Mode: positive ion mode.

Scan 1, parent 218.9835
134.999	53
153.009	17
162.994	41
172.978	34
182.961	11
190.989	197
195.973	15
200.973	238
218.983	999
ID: Reads as inorganic or metal-containing ion. This scan alone may not settle the call. Estimated probability 0.78. Observed at 0.5 min.

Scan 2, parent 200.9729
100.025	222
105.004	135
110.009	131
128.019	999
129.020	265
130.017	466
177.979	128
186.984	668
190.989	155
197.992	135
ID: Reads as calcium adduct ion (CaC8H3NO3+). This scan alone may not settle the call. Estimated probability 0.87. Observed at 0.5 min.

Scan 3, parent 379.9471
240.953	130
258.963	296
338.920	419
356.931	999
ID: Reads as inorganic or metal-containing ion. Estimated probability 0.80. Observed at 0.6 min.

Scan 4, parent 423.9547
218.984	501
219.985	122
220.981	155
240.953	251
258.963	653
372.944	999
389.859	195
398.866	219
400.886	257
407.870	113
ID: Reads as inorganic or metal-containing ion. Estimated probability 0.80. Observed at 0.5 min.

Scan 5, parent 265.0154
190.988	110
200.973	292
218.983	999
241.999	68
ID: Reads as metal adduct ion. Estimated probability 0.66. Observed at 0.5 min.

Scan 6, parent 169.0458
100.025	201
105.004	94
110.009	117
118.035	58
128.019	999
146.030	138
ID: Reads as magnesium adduct ion (MgC5H9N2O3+). Estimated probability 0.93. Observed at 0.6 min.

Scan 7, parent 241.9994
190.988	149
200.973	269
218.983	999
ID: Reads as inorganic or metal-containing ion. Estimated probability 0.80. Observed at 0.5 min.

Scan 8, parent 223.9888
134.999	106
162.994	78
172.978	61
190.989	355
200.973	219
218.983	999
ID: Reads as metal adduct ion. Estimated probability 0.58. Observed at 0.5 min.

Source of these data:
Source given for the study: environmental samples
Mass spectrometer: Q Exactive
Preparation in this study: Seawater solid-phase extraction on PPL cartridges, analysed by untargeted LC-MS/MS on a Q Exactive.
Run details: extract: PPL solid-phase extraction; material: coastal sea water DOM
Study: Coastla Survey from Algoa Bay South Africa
